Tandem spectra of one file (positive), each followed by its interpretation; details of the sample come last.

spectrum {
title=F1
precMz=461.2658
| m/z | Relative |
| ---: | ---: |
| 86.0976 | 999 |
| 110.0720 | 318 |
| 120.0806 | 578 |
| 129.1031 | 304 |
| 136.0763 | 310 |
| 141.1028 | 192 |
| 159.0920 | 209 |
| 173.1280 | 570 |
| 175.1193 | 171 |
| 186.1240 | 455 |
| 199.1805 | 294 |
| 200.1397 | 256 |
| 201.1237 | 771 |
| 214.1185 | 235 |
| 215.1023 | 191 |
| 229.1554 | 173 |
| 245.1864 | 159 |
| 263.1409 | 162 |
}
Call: Small ions: 159.0920 C10H11N2+, 141.1028 C7H13N2O+. Possible markers: 159.0920 (tryptophan immonium). No confident formula. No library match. It comes off at 3.3 min.

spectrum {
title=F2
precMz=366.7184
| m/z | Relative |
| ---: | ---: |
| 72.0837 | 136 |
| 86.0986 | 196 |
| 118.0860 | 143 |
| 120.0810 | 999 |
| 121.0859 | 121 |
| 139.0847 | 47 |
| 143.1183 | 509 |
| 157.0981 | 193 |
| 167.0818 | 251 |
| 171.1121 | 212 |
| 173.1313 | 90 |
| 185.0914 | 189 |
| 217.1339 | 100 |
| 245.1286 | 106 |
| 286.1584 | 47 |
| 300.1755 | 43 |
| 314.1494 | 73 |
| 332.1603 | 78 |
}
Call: Small ions: 157.0981 C7H13N2O2+, 143.1183 C7H15N2O+, 118.0860 C5H12NO2+. No confident formula. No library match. It comes off at 4.0 min.

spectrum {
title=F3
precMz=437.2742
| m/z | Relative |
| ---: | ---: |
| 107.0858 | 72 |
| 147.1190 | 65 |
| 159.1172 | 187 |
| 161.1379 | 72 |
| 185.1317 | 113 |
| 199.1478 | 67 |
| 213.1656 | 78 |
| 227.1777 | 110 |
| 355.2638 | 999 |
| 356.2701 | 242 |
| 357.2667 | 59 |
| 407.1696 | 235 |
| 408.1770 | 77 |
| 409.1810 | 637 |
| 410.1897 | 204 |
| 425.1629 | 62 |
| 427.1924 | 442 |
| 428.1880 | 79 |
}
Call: Small ions: 159.1172 C12H15+, 107.0858 C8H11+. No confident formula. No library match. It comes off at 5.3 min.

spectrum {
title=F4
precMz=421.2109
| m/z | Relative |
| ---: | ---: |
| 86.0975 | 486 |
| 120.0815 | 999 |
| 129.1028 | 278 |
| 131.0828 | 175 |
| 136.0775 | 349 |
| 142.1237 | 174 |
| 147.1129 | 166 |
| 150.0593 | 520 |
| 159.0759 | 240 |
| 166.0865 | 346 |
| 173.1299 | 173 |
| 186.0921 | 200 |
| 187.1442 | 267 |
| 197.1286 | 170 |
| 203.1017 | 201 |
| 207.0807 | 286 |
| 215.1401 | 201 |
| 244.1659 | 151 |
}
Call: Small ions: 147.1129 C6H15N2O2+, 142.1237 C8H16NO+. No confident formula. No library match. It comes off at 2.4 min.

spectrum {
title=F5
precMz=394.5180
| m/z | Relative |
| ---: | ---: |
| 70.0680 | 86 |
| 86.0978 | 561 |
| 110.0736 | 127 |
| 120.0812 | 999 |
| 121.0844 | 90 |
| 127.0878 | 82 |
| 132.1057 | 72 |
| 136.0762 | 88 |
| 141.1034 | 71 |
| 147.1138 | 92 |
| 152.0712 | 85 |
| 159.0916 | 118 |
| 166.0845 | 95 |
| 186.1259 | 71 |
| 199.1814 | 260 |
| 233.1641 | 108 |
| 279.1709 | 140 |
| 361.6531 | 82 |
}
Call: Small ions: 159.0916 C10H11N2+, 152.0712 C8H10NO2+, 147.1138 C6H15N2O2+. No confident formula. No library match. It comes off at 3.7 min.

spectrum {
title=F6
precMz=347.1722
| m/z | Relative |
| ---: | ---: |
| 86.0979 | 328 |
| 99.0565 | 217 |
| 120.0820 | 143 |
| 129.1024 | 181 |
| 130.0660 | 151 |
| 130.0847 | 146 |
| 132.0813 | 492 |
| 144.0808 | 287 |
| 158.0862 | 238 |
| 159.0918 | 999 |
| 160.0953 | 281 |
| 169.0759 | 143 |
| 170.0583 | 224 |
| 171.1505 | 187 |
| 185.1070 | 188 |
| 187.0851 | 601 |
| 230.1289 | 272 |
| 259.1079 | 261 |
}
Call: [M+H]+ of C17H22N4O4; probably CC(N)C(=O)NC(Cc1c[nH]c2ccccc12)C(=O)NC(C)C(=O)O or a near isomer. It comes off at 2.1 min.
Peaks: 99.0565 = C4H7N2O+; 130.0660 = C9H8N+; 132.0813 = C9H10N+; 144.0808 = C10H10N+; 159.0918 = C10H11N2+; 169.0759 = C11H9N2+; 171.1505 = C9H19N2O+; 185.1070 = C12H13N2+; 230.1289 = C13H16N3O+; 259.1079 = C14H15N2O3+ (loss of C3H8N2O)
Candidates for C17H22N4O4 [M+H]+, with the chance of each: CC(N)C(=O)NC(Cc1c[nH]c2ccccc12)C(=O)NC(C)C(=O)O (75%); other (25%)

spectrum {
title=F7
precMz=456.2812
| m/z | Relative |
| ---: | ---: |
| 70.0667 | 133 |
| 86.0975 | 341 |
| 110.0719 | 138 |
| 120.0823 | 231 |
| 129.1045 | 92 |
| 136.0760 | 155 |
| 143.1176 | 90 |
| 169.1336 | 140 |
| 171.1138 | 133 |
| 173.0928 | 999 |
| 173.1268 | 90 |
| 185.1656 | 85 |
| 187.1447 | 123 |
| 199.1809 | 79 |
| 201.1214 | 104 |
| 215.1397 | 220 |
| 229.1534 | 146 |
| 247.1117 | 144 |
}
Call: Composition C21H38N5O6+; not identified further. This scan alone may not settle the call. It comes off at 3.2 min.
Peaks: 86.0975 = C5H12N+; 110.0719 = C5H8N3+; 143.1176 = C7H15N2O+; 169.1336 = C9H17N2O+; 171.1138 = C8H15N2O2+; 173.0928 = C7H13N2O3+; 185.1656 = C10H21N2O+; 187.1447 = C9H19N2O2+; 199.1809 = C11H23N2O+; 215.1397 = C10H19N2O3+; 247.1117 = C18H15O+

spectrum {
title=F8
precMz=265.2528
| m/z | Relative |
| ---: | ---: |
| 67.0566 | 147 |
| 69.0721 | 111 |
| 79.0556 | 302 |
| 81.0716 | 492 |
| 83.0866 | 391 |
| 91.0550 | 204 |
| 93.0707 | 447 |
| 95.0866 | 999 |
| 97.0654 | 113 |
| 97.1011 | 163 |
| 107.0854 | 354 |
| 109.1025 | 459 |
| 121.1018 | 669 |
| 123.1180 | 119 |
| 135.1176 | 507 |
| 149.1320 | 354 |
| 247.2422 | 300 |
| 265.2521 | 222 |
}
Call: Composition C18H33O+; not identified further. This scan alone may not settle the call. It comes off at 8.1 min.
Peaks: 83.0866 = C6H11+; 91.0550 = C7H7+; 93.0707 = C7H9+; 95.0866 = C7H11+; 97.0654 = C6H9O+; 97.1011 = C7H13+; 107.0854 = C8H11+; 121.1018 = C9H13+; 123.1180 = C9H15+; 135.1176 = C10H15+; 149.1320 = C11H17+; 247.2422 = C18H31+ (loss of H2O); 265.2521 = C18H33O+ precursor

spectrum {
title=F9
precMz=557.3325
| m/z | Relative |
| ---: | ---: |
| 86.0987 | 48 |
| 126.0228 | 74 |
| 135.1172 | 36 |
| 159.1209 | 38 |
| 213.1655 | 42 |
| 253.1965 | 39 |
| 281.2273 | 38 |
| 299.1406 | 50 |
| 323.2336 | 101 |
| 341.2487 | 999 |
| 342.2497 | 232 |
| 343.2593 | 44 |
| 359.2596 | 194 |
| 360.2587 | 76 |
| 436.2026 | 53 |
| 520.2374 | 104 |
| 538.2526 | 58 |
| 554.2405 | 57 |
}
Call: C29H49O10+; most likely C29H48O10 as [M+H]+. No structure assigned. Much of the strong signal is not assigned to this ion. It comes off at 4.5 min.

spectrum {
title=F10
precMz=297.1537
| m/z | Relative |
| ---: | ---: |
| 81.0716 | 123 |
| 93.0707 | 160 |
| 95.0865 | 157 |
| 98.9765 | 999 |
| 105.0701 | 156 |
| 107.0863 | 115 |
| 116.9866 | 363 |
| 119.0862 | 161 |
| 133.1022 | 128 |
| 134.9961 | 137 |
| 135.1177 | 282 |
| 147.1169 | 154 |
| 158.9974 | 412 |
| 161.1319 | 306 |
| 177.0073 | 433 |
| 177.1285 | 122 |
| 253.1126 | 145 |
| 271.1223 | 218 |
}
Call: Small ions: 147.1169 C11H15+, 135.1177 C10H15+, 119.0862 C9H11+, 107.0863 C8H11+, 105.0701 C8H9+, 93.0707 C7H9+. No confident formula. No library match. It comes off at 4.7 min.

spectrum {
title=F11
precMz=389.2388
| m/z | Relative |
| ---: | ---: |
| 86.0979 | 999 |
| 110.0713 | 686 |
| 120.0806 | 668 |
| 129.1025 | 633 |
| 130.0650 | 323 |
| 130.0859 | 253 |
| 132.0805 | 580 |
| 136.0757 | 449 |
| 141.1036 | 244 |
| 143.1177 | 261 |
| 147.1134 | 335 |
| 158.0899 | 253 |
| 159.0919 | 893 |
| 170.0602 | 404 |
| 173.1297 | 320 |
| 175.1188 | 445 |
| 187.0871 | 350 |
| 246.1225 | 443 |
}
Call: Small ions: 159.0919 C10H11N2+, 147.1134 C6H15N2O2+, 132.0805 C9H10N+, 130.0650 C9H8N+, 110.0713 C5H8N3+. Possible markers: 159.0919 (tryptophan immonium), 130.0650 (indole methylene), 110.0713 (histidine immonium). No confident formula. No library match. It comes off at 2.8 min.

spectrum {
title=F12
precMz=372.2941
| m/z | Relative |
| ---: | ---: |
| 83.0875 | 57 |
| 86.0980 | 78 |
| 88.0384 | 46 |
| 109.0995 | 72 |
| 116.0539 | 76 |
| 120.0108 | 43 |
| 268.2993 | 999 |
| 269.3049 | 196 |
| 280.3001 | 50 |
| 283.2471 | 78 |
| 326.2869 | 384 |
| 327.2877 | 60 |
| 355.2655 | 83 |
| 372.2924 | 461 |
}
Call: Composition C21H42NO2S+; not identified further. It comes off at 8.4 min.

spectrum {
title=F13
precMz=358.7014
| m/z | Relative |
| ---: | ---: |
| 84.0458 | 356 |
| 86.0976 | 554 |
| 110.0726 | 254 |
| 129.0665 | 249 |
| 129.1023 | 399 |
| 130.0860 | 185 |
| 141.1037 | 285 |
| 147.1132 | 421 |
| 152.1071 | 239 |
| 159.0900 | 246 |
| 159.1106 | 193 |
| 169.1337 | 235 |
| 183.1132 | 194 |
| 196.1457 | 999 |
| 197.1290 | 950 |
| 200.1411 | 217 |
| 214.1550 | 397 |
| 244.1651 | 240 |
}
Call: Small ions: 152.1071 C9H14NO+, 147.1132 C6H15N2O2+, 129.0665 C5H9N2O2+. No confident formula. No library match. It comes off at 2.4 min.

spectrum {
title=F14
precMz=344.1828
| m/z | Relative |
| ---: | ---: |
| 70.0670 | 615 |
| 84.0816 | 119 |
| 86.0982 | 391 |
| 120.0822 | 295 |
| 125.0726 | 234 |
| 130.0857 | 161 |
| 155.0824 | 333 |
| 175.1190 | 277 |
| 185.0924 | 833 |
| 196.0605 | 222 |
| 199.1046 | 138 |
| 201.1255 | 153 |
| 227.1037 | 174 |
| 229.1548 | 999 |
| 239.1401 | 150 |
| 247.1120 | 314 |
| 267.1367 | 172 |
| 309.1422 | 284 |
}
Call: Tentative composition C15H26N3O6+. It comes off at 1.7 min.
Peaks: 84.0816 = C5H10N+; 130.0857 = C6H12NO2+; 155.0824 = C7H11N2O2+; 185.0924 = C8H13N2O3+; 196.0605 = C9H10NO4+; 227.1037 = C10H15N2O4+; 229.1548 = C11H21N2O3+; 239.1401 = C12H19N2O3+
Candidates for C15H25N3O6 [M+H]+, with the chance of each: Asp-Pro-Ile, CCC(C)C(NC(=O)C1CCCN1C(=O)C(N)CC(=O)O)C(=O)O (40%); other (60%)

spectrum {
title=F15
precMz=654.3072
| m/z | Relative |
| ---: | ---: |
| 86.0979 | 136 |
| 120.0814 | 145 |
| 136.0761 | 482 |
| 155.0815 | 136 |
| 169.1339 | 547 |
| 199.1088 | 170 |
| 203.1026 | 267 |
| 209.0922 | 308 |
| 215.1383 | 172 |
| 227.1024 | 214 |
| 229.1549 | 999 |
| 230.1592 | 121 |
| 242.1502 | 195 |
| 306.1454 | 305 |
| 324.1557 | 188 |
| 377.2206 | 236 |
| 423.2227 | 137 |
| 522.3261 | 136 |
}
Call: Small ions: 169.1339 C9H17N2O+. No confident formula. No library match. It comes off at 3.4 min.

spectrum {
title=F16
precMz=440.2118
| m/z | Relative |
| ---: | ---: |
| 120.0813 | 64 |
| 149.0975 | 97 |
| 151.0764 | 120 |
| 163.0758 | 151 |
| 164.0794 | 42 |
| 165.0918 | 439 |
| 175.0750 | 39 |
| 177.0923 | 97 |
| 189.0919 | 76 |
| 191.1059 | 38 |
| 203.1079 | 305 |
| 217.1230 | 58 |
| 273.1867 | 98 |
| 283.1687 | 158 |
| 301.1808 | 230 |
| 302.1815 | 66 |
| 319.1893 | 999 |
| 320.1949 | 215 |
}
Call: Composition C22H34NO6S+; not identified further. It comes off at 4.4 min.

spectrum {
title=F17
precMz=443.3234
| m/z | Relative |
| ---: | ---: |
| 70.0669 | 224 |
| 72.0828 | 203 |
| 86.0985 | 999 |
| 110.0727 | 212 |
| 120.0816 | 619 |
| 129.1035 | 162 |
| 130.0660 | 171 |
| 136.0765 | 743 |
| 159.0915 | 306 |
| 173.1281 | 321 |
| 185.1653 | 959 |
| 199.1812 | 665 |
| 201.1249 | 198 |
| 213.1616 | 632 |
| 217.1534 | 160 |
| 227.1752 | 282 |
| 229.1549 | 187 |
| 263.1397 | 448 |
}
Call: C22H43N4O5+; most likely C22H42N4O5 as [M+H]+. No structure assigned. It comes off at 3.6 min.
Peaks: 130.0660 = C9H8N+; 159.0915 = C10H11N2+; 173.1281 = C8H17N2O2+; 185.1653 = C10H21N2O+; 199.1812 = C11H23N2O+; 201.1249 = C9H17N2O3+; 227.1752 = C12H23N2O2+; 229.1549 = C11H21N2O3+

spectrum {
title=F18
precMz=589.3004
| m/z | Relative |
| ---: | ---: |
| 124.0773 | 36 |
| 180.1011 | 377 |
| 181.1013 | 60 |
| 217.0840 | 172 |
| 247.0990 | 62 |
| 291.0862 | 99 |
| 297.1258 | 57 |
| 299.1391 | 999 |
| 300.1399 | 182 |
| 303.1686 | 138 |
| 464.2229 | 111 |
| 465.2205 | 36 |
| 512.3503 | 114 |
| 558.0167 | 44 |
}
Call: Tentatively C=CC1=C(C)C(Cc2[nH]c(Cc3[nH]c(C=C4NC(=O)C(C)=C4CC)c(C)c3CCC(=O)O)c(CCC(=O)O)c2C)NC1=O or a related isomer (C33H40N4O6, [M+H]+). Likely class: Tetrapyrroles and derivatives. It comes off at 7.1 min.
Peaks: 180.1011 = C8H12N4O+•; 181.1013 = C14H13+; 247.0990 = C15H11N4+; 291.0862 = C15H15O6+; 299.1391 = C17H19N2O3+; 464.2229 = C31H30NO3+

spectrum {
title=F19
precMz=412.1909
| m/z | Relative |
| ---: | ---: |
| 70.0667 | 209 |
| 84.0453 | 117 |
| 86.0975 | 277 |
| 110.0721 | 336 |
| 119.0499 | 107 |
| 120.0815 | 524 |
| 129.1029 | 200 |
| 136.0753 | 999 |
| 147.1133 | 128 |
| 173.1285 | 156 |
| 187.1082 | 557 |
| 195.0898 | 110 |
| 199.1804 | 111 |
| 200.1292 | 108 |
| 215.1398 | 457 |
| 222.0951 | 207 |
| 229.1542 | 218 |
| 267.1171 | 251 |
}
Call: Small ions: 147.1133 C6H15N2O2+. No confident formula. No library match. It comes off at 2.9 min.

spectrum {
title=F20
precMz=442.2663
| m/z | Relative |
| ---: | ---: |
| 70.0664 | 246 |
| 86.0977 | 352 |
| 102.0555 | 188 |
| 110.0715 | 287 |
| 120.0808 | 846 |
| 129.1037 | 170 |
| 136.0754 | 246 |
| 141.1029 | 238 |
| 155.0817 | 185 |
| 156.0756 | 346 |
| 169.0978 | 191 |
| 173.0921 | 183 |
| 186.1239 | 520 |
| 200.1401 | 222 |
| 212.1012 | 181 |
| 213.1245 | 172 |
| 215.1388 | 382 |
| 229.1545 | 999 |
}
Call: C20H36N5O6+; most likely C20H35N5O6 as [M+H]+. No structure assigned. This scan alone may not settle the call. It comes off at 2.9 min.
Peaks: 102.0555 = C4H8NO2+; 110.0715 = C5H8N3+; 141.1029 = C7H13N2O+; 155.0817 = C7H11N2O2+; 169.0978 = C8H13N2O2+; 173.0921 = C7H13N2O3+; 186.1239 = C8H16N3O2+; 200.1401 = C9H18N3O2+; 213.1245 = C10H17N2O3+; 215.1388 = C10H19N2O3+; 229.1545 = C11H21N2O3+
Candidates for C20H35N5O6 [M+H]+, with the chance of each: CCC(C)C(NC(=O)C1CCCN1C(=O)C(NC(=O)C(N)CC(N)=O)C(C)C)C(=O)O (in silico) (6%); CC(C)CC(NC(=O)C1CCCN1C(=O)C(NC(=O)C(N)CC(N)=O)C(C)C)C(=O)O (in silico) (4%); other (90%)

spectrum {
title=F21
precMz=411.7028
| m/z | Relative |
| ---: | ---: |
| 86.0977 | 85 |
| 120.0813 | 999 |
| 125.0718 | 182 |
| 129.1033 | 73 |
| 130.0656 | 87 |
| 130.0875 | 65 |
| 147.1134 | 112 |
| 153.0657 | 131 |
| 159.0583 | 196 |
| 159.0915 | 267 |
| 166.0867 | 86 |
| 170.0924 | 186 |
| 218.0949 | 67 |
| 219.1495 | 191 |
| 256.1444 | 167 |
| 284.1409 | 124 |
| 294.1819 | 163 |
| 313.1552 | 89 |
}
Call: Small ions: 170.0924 C7H12N3O2+, 159.0915 C10H11N2+, 147.1134 C6H15N2O2+, 130.0656 C9H8N+, 125.0718 C6H9N2O+. Possible markers: 159.0915 (tryptophan immonium). No confident formula. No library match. It comes off at 3.6 min.

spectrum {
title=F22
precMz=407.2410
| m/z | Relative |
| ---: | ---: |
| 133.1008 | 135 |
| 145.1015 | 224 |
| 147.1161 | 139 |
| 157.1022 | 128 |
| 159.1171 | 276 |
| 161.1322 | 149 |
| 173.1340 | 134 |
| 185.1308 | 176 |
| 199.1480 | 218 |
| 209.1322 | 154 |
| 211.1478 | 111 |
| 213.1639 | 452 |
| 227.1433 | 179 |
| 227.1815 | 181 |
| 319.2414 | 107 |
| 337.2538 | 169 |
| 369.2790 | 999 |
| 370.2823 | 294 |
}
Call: Small ions: 159.1171 C12H15+, 157.1022 C12H13+, 145.1015 C11H13+. No confident formula. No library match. It comes off at 6.0 min.

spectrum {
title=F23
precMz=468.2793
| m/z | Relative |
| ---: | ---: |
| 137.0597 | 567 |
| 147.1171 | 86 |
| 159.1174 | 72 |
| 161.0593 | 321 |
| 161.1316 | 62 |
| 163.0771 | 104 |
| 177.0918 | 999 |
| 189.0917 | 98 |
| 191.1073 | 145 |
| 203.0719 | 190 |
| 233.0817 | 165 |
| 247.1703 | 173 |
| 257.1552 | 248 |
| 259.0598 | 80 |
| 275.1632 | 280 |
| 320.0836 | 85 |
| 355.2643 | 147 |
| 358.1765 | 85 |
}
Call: Small ions: 159.1174 C12H15+, 147.1171 C11H15+. No confident formula. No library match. It comes off at 4.4 min.

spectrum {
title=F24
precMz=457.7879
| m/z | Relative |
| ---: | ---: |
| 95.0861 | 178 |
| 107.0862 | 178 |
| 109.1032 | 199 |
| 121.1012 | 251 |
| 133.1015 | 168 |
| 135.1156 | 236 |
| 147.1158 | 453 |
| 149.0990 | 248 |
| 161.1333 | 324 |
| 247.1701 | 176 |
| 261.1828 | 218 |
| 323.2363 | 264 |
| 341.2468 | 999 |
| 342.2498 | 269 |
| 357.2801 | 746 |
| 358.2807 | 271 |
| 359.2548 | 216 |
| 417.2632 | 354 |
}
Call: Small ions: 161.1333 C12H17+, 133.1015 C10H13+, 121.1012 C9H13+, 107.0862 C8H11+, 95.0861 C7H11+. No confident formula. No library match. It comes off at 4.8 min.

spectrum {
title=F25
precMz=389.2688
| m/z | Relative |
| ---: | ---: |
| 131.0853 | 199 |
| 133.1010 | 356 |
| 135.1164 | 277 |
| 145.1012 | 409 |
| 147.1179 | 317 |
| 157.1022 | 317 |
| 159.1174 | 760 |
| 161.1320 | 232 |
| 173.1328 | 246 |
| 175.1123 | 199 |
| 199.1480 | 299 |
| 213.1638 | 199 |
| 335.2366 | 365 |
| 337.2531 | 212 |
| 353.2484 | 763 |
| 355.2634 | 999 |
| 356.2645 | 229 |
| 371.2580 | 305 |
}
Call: Composition C24H37O4+; not identified further. It comes off at 5.5 min.
Peaks: 131.0853 = C10H11+; 133.1010 = C10H13+; 135.1164 = C10H15+; 145.1012 = C11H13+; 147.1179 = C11H15+; 157.1022 = C12H13+; 159.1174 = C12H15+; 161.1320 = C12H17+; 173.1328 = C13H17+; 175.1123 = C12H15O+; 199.1480 = C15H19+; 213.1638 = C16H21+; 335.2366 = C24H31O+ (loss of 3 H2O); 353.2484 = C24H33O2+ (loss of 2 H2O); 371.2580 = C24H35O3+ (loss of H2O)

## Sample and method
Species: Mus musculus
MS platform: impact
Study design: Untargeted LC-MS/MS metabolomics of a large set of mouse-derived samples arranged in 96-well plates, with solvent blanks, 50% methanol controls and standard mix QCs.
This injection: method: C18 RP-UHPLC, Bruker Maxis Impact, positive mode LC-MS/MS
